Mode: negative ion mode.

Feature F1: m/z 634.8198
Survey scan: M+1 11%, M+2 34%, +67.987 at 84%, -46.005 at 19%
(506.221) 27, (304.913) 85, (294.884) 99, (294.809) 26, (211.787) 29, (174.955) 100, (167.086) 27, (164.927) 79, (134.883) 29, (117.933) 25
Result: Likely inorganic or metal-containing ion. RT 13.1 min. CE 35.

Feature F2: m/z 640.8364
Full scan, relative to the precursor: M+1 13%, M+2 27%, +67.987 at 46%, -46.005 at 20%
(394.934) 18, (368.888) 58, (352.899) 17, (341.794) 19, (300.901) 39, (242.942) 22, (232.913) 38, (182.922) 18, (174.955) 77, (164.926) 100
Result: Likely inorganic or metal-containing ion. RT 13.1 min. CE 35.

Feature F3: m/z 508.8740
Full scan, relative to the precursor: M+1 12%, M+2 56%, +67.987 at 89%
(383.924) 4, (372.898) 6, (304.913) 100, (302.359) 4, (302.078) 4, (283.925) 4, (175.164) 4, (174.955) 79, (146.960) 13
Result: Likely inorganic or metal-containing ion. RT 13.1 min. CE 35.

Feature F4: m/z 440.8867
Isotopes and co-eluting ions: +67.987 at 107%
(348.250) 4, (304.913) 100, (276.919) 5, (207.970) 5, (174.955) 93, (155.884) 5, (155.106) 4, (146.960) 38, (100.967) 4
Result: Likely inorganic or metal-containing ion. This scan alone may not settle the call. RT 13.1 min. CE 35.

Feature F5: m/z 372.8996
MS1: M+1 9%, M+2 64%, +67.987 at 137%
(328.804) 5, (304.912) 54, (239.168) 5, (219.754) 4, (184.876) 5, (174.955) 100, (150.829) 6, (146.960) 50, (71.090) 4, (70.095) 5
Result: Likely inorganic or metal-containing ion. RT 13.1 min. CE 35.

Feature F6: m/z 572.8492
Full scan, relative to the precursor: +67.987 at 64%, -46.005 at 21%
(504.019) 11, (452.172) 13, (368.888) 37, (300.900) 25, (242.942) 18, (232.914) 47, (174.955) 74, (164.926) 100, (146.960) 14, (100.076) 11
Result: Likely inorganic or metal-containing ion. RT 13.1 min. CE 35.

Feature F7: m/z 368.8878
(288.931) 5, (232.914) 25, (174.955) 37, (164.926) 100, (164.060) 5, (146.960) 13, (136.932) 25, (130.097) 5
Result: Likely inorganic or metal-containing ion. The spectrum may be mixed. RT 13.2 min. CE 35.

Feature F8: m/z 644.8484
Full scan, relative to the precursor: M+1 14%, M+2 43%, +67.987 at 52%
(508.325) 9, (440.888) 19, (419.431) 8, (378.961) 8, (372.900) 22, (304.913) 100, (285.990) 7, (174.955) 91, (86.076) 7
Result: Likely inorganic or metal-containing ion. RT 13.2 min. CE 35.

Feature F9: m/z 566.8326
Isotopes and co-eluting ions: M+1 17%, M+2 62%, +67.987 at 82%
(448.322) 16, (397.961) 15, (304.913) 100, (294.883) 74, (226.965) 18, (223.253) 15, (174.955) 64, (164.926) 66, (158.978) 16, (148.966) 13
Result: Likely inorganic or metal-containing ion. RT 13.2 min. CE 35.

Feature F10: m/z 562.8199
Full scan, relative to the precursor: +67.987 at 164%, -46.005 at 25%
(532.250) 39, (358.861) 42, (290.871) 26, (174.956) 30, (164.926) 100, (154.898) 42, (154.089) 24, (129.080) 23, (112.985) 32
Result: Likely inorganic or metal-containing ion. RT 13.2 min. CE 35.

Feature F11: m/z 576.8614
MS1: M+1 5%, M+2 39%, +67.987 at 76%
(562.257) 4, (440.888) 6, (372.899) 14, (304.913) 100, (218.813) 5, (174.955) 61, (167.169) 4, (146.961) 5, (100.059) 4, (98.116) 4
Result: Likely inorganic or metal-containing ion. RT 13.2 min. CE 35.

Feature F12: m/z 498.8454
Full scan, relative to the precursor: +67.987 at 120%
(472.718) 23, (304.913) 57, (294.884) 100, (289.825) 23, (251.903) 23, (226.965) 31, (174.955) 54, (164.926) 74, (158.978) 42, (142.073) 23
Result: Likely inorganic or metal-containing ion. RT 13.2 min. CE 35.

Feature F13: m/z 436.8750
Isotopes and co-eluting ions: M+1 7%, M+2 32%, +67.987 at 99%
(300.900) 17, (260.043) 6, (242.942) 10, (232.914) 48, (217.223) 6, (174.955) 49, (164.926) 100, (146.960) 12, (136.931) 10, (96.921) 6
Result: Likely inorganic or metal-containing ion. RT 13.2 min. CE 35.

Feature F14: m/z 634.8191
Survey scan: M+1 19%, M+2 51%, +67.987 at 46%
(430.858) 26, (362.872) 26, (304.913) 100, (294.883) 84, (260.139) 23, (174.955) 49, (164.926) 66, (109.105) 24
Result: Likely inorganic or metal-containing ion. RT 13.2 min. CE 35.

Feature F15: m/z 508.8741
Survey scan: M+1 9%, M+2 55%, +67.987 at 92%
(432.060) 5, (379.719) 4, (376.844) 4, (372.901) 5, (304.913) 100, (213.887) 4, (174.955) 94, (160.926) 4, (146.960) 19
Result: Likely inorganic or metal-containing ion. RT 13.2 min. CE 35.

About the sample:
Sample origin: Homo sapiens
Instrument: Obitrap ID-X Tribrid
Time: 2-10 days (fresh, pre-placement)
Clinical group: deceased body donor
Method: HILIC, negative ESI, metabolomics
Decomposition stage: Fresh
Material: tibial bone
Data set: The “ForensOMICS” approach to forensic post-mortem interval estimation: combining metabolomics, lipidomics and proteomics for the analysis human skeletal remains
